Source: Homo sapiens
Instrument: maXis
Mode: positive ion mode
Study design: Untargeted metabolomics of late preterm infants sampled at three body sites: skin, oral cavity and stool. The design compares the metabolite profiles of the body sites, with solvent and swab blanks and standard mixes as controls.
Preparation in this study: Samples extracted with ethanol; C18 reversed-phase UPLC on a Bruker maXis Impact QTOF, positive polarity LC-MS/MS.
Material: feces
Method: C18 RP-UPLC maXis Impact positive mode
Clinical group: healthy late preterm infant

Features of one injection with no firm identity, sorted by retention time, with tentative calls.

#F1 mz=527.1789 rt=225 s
- 50-100%: 181.051 [C9H9O4+]
- 15-50%: 185.082 [C9H13O4+]
- 4-15%: 153.056 [C8H9O3+] 182.054 325.094 [C15H17O8+]
- 0-4%: 123.046 125.060 140.048 154.062 155.071 171.066 186.087 199.062 326.095 343.106
Assignment: [M+H]+ of C24H30O13; a weak lead is COc1cc(C(=O)OCC2OC(Oc3cc(OC)c(OC)c(OC)c3)C(O)C(O)C2O)cc(OC)c1O or something close to it. Class: Tannins.
Candidates for C24H30O13 [M+H]+, with the chance of each: COc1cc(C(=O)OCC2OC(Oc3cc(OC)c(OC)c(OC)c3)C(O)C(O)C2O)cc(OC)c1O 12% | COc1cc(OC)c(OC2OC(COC(=O)c3cc(OC)c(O)c(OC)c3)C(O)C(O)C2O)c(OC)c1 (in silico) 4% | other 84%

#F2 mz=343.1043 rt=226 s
- 50-100%: 105.035 [C7H5O+] 163.076 [C10H11O2+]
- 15-50%: 149.061 [C9H9O2+] 181.050 [C9H9O4+]
- 4-15%: 95.053 106.037 150.986 [C3H3O7+] 164.079 197.014 215.024 230.072 238.999 283.030 285.066
- 0-4%: 121.064 140.047 169.127 179.005
Assignment: C15H19O9+; most likely C15H20O10 as [M+H-H2O]+. No structure assigned. A better scan would help confirm this.
Candidates for C15H20O10 [M+H-H2O]+, with the chance of each: COc1cc(C(=O)OCC2OC(O)C(O)C(O)C2O)cc(OC)c1O 44% | Benzoic acid + 1O, 2MeO, O-Hex, COc1cc(C(=O)OC2OC(CO)C(O)C(O)C2O)cc(OC)c1O 7% | other 49%

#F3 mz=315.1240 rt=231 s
- 50-100%: 149.061 [C9H9O2+]
- 15-50%: 105.035 [C7H5O+]
- 4-15%: 148.077 150.064 156.077 166.087 194.083
- 0-4%: 95.051 106.038 108.046 134.061 136.077 157.080 158.009 176.073 215.026 245.106 313.081
Assignment: [M+H]+ of C18H18O5; probably Diethylene glycol dibenzoate, O=C(OCCOCCOC(=O)c1ccccc1)c1ccccc1 or a near isomer.
Candidates for C18H18O5 [M+H]+, with the chance of each: Diethylene glycol dibenzoate, O=C(OCCOCCOC(=O)c1ccccc1)c1ccccc1 47% | other 53%

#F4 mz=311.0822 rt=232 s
- 50-100%: 156.078 [C6H10N3O2+ (piece *Nc1cc(OC)nc(OC)n1)]
- 15-50%: 92.051 [C6H6N+ (piece *c1ccc(N)cc1)] 108.045 [C6H6NO+] 156.012 [C6H6NO2S+ (piece *S(=O)(=O)c1ccc(N)cc1)] 311.082 [C12H15N4O4S+ (precursor)]
- 4-15%: 154.062 [C6H8N3O2+ (piece *Nc1cc(OC)nc(OC)n1)] 155.070 [C8H11O3+] 157.080 173.059 218.024 [C6H8N3O4S+ (piece *S(=O)(=O)Nc1cc(OC)nc(OC)n1)] 230.081 245.104 [C12H13N4O2+]
- 0-4%: 109.048 110.061 125.059 127.051 141.054 157.015
Assignment: [M+H]+ of C12H14N4O4S, probably Sulfadimethoxine, COc1cc(NS(=O)(=O)c2ccc(N)cc2)nc(OC)n1. Class: Benzene and substituted derivatives.
Candidates for C12H14N4O4S [M+H]+, with the chance of each: Sulfadimethoxine, COc1cc(NS(=O)(=O)c2ccc(N)cc2)nc(OC)n1 79% | sulphamoprine, COc1cc(OC)nc(NS(=O)(=O)c2ccc(N)cc2)n1 9% | Sulfadoxine, COc1ncnc(NS(=O)(=O)c2ccc(N)cc2)c1OC 5% | other 7%

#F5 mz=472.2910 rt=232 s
- 50-100%: 344.174 [C16H26NO7+] 345.178
- 15-50%: 286.165 [C14H24NO5+] 346.180
- 4-15%: 89.062 [C4H9O2+] 102.069 133.087 [C6H13O3+] 177.113 [C8H17O4+] 233.079 [C13H13O4+] 261.112 285.160 343.168 469.256 470.263
- 0-4%: 124.081 149.061 265.140 272.150
Assignment: Ion formula probably C24H42NO8+. A better scan would help confirm this.

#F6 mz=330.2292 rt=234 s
- 50-100%: 109.102 [C8H13+] 149.061 [C9H9O2+]
- 15-50%: 105.035 [C7H5O+] 127.113 [C8H15O+] 330.230 [C17H32NO5+ (precursor)]
- 4-15%: 67.057 144.103 [C7H14NO2+] 150.065 227.118 241.099 255.114 271.154 [C14H23O5+]
- 0-4%: 81.071 85.031 110.105 240.094 283.108 301.115
Assignment: Ion formula probably C17H32NO5+.

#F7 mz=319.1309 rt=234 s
- 50-100%: 148.077 [C9H10NO+] 166.088 [C9H12NO2+] 194.082 [C10H12NO3+]
- 15-50%: 134.061 [C8H8NO+] 176.071 [C10H10NO2+] 188.071 [C11H10NO2+] 214.088 [C13H12NO2+] 228.103 [C14H14NO2+] 256.098 [C15H14NO3+]
- 4-15%: 135.068 136.077 [C8H10NO+] 138.057 [C7H8NO2+] 149.062 149.081 195.085 200.107 [C13H14NO+] 255.114 [C15H15N2O2+] 302.103 [C16H16NO5+]
Assignment: Ion formula probably C16H19N2O5+.

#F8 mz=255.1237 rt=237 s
- 50-100%: 105.034 [C7H5O+ benzoyl] 149.060 [C9H9O2+ (piece *CCOC(=O)c1ccccc1)]
- 15-50%: 95.089 121.030 [C7H5O2+ (piece *OC(=O)c1ccccc1)] 155.109 [C9H15O2+]
- 4-15%: 93.073 95.050 [C6H7O+] 106.038 107.086 [C8H11+] 109.101 [C8H13+] 123.081 [C8H11O+] 133.102 [C10H13+] 141.093 150.065 151.078 169.086 [C9H13O3+] 215.022 253.195
Assignment: [M+H]+ of C13H18O5, probably 2-[2-(2-hydroxyethoxy)ethoxy]ethyl benzoate, O=C(OCCOCCOCCO)c1ccccc1. Class: Benzene and substituted derivatives.
Candidates for C13H18O5 [M+H]+, with the chance of each: 2-[2-(2-hydroxyethoxy)ethoxy]ethyl benzoate, O=C(OCCOCCOCCO)c1ccccc1 75% | other 25%

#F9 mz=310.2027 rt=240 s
- 50-100%: 85.030 [C4H5O2+]
- 15-50%: 70.067 81.073 105.035 [C7H5O+] 112.088 149.061 [C9H9O2+] 156.079 310.204 [C17H28NO4+ (precursor)]
- 4-15%: 92.051 [C6H6N+] 105.072 108.046 [C6H6NO+] 131.087 [C10H11+] 144.103 [C7H14NO2+] 149.097 [C10H13O+] 156.014 157.050 [C7H9O4+] 245.103 291.217
Assignment: A weak lead: CAR 10:3, C17H27NO4, [M+H]+.

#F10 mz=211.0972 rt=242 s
- 50-100%: 105.035 [C7H5O+ benzoyl]
- 15-50%: 149.060 [C9H9O2+ (piece *CCOC(=O)c1ccccc1)]
- 4-15%: 77.041 95.051 [C6H7O+] 106.039
- 0-4%: 150.063
Assignment: [M+H]+ of C11H14O4, probably 2-(2-Hydroxyethoxy)ethyl benzoate, O=C(OCCOCCO)c1ccccc1. Class: Benzene and substituted derivatives.
Candidates for C11H14O4 [M+H]+, with the chance of each: 2-(2-Hydroxyethoxy)ethyl benzoate, O=C(OCCOCCO)c1ccccc1 75% | other 25%

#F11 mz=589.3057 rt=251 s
- 50-100%: 343.167
- 15-50%: 344.170
- 4-15%: 464.221 465.228 [C28H33O6+] 589.306 [C33H41N4O6+ (precursor)]
- 0-4%: 345.173 466.235 467.243 587.290
Assignment: Tentatively C=CC1=C(C)C(CC2=NC(=Cc3[nH]c(CC4NC(=O)C(C)=C4CC)c(C)c3CCC(=O)O)C(CCC(=O)O)=C2C)NC1=O (C33H40N4O6, [M+H]+). Class: Tetrapyrroles and derivatives.
Candidates for C33H40N4O6 [M+H]+, with the chance of each: C=CC1=C(C)C(CC2=NC(=Cc3[nH]c(CC4NC(=O)C(C)=C4CC)c(C)c3CCC(=O)O)C(CCC(=O)O)=C2C)NC1=O 59% | other 41%

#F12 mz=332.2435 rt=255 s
- 50-100%: 149.061 [C9H9O2+]
- 15-50%: 105.035 [C7H5O+]
- 4-15%: 85.030 [C4H5O2+] 150.063
- 0-4%: 106.038 107.086 109.065 125.060 127.113 144.101 155.105 209.119 332.246 [C17H34NO5+ (precursor)]
Assignment: Ion formula probably C17H34NO5+. A better scan would help confirm this.

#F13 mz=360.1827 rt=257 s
- 50-100%: 105.035 [C7H5O+] 163.076 [C10H11O2+]
- 15-50%: 236.130 [C13H18NO3+]
- 4-15%: 121.066 [C8H9O+] 149.062 [C9H9O2+] 164.080 179.072 [C10H11O3+] 195.147 218.116 [C13H16NO2+] 223.181 237.131 239.175 241.198 [C18H25+] 285.072 329.104 343.240 358.204
- 0-4%: 159.119
Assignment: Ion formula probably C20H26NO5+.

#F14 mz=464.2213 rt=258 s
- 50-100%: 297.125 464.220 [C26H30N3O5+ (precursor)]
- 15-50%: 298.129 299.139 [C17H19N2O3+] 404.199 [C24H26N3O3+]
- 4-15%: 126.023 135.117 [C10H15+] 269.191 [C19H25O+] 271.109 [C15H15N2O3+] 287.205 297.068 300.144 332.177 [C21H22N3O+] 337.140 346.194 [C22H24N3O+] 405.204 461.262 462.239
Assignment: Ion formula probably C26H30N3O5+. A better scan would help confirm this.

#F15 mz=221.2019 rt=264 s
- 50-100%: 204.175 [C14H22N+]
- 15-50%: 147.107 148.113 [C10H14N+] 150.129 [C10H16N+] 152.145 [C10H18N+] 205.180
- 4-15%: 72.081 [C4H10N+] 94.066 [C6H8N+] 105.044 105.072 [C8H9+] 118.063 133.091 134.098 [C9H12N+] 146.101 217.078 221.201 [C14H25N2+ (precursor)]
- 0-4%: 79.056 115.006
Assignment: Ion formula probably C14H25N2+. A better scan would help confirm this.

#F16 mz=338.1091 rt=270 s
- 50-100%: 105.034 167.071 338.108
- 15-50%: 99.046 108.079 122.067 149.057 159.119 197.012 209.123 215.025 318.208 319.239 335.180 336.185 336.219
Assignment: Ion formula probably C18H18NaO5+. The selected precursor is its M+1 isotope peak.

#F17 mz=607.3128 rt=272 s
- 50-100%: 180.102 [C10H14NO2+]
- 15-50%: 301.155 [C17H21N2O3+] 303.171 366.142 484.244
- 4-15%: 124.076 [C7H10NO+] 164.069 181.105 182.082 [C9H12NO3+] 261.109 [C10H17N2O6+] 287.140 302.157 317.148 365.137 367.143 482.229 485.248
- 0-4%: 304.174
Assignment: C33H43N4O7+; most likely C33H42N4O7 as [M+H]+. No structure assigned. Class: Tetrapyrroles and derivatives.

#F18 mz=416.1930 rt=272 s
- 50-100%: 105.035 [C7H5O+] 149.060 [C9H9O2+] 296.099 [C10H18NO9+]
- 15-50%: 184.170 [C11H22NO+] 197.012 215.023 295.086 313.095 [C14H17O8+] 414.336
- 4-15%: 99.046 [C5H7O2+] 107.087 [C8H11+] 150.063 163.075 [C10H11O2+] 179.003 191.070 [C11H11O3+] 258.104 285.065 399.113
Assignment: Ion formula probably C19H30NO9+.

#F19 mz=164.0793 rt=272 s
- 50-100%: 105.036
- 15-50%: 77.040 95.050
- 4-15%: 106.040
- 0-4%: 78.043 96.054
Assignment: Ion formula probably C10H11O2+. The selected precursor is its M+1 isotope peak.

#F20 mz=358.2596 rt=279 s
- 50-100%: 95.087 [C7H11+] 137.133 [C10H17+] 155.143 [C10H19O+] 358.260 [C19H36NO5+ (precursor)]
- 15-50%: 81.072 [C6H9+] 144.102 [C7H14NO2+]
- 4-15%: 85.031 96.089 105.033 [C7H5O+] 138.137 145.049 [C6H9O4+] 156.147 163.075 [C10H11O2+] 299.187 [C16H27O5+]
- 0-4%: 67.057 83.087 161.133 162.112
Assignment: C19H36NO5+; most likely C19H35NO5 as [M+H]+. No structure assigned.

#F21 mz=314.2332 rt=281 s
- 50-100%: 85.030 [C4H5O2+] 149.060 [C9H9O2+]
- 15-50%: 105.034 [C7H5O+] 144.102 [C7H14NO2+] 314.233 [C17H32NO4+ (precursor)]
- 4-15%: 86.033 135.118 [C10H15+] 150.063 255.159 [C14H23O4+]
- 0-4%: 93.071 95.051 95.087 97.066 106.038 107.087 109.103 145.105 153.128
Assignment: Ion formula probably C17H32NO4+. Class: Fatty Acyls.

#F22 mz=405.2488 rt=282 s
- 50-100%: 97.102 [C7H13+] 125.096 [C8H13O+] 189.112 [C9H17O4+] 217.143 [C11H21O4+] 227.128 [C12H19O4+] 245.138 [C12H21O5+]
- 15-50%: 83.087 [C6H11+] 107.086 [C8H11+] 143.107 [C8H15O2+] 171.102 [C9H15O3+] 369.229 [C20H33O6+] 387.238 [C20H35O7+]
- 4-15%: 121.064 [C8H9O+] 126.099 153.092 [C9H13O2+] 218.149 246.142 388.242
Assignment: Ion formula probably C20H37O8+.

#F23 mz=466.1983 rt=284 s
- 50-100%: 406.177 [C23H24N3O4+] 466.199 [C25H28N3O6+ (precursor)]
- 15-50%: 261.109 [C10H17N2O6+] 285.122 [C16H17N2O3+] 297.125 343.130 407.179
- 4-15%: 225.104 [C14H13N2O+] 271.109 [C15H15N2O3+] 286.132 299.137 331.129 [C17H19N2O5+] 332.138 333.144 [C17H21N2O5+] 335.238 388.166 [C23H22N3O3+] 393.167 [C24H25O5+] 463.265
Assignment: C25H28N3O6+; most likely C25H27N3O6 as [M+H]+. No structure assigned. Class: Tetrapyrroles and derivatives.
Candidates for C25H27N3O6 [M+H]+, with the chance of each: C=CC1=C(C)C(=Cc2[nH]c(C=C3NC(=O)C(C)=C3CCC(=O)O)c(CCC(=O)O)c2C)NC1=O 30% | Uroerythrin, C=CC1=C(C)C(=O)N=C1C=c1[nH]c(=Cc2[nH]c(O)c(C)c2CCC(=O)O)c(CCC(=O)O)c1C 30% | other 40%

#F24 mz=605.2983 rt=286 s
- 50-100%: 166.087 [C9H12NO2+]
- 15-50%: 148.076 [C9H10NO+] 291.171 [C16H23N2O3+] 365.136
- 4-15%: 167.090 180.102 [C10H14NO2+] 261.110 271.145 [C16H19N2O2+] 273.159 289.155 299.140 301.155 357.145 366.139 482.228 [C26H32N3O6+]
- 0-4%: 292.175 303.171 480.214
Assignment: C33H41N4O7+; most likely C33H40N4O7 as [M+H]+. No structure assigned. Class: Tetrapyrroles and derivatives.

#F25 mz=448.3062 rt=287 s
- 50-100%: 319.244 [C24H31+] 337.253 [C24H33O+] 412.285 [C26H38NO3+]
- 15-50%: 133.101 [C10H13+] 145.100 [C11H13+] 147.115 158.081 [C7H12NO3+] 161.133 [C12H17+] 199.148 [C15H19+] 209.134 [C16H17+] 211.148 [C16H19+] 213.164 [C16H21+] 225.167 [C17H21+] 227.142 [C16H19O+] 227.179 [C17H23+] 338.254 413.287 430.296 [C26H40NO4+]
Assignment: Tentatively glycocholic acid, CC(CCC(=O)NCC(=O)O)C1CCC2C3C(O)CC4CC(O)CCC4(C)C3CC(O)C12C (C26H43NO6, [M+H-H2O]+). Class: Steroids and steroid derivatives.
Candidates for C26H43NO6 [M+H-H2O]+, with the chance of each: glycocholic acid, CC(CCC(=O)NCC(=O)O)C1CCC2C3C(O)CC4CC(O)CCC4(C)C3CC(O)C12C 55% | CC(CCC(=O)NCC(=O)O)C1CCC2C3(O)CCC4CC(O)CCC4(C)C3CC(O)C12C 3% | other 42%
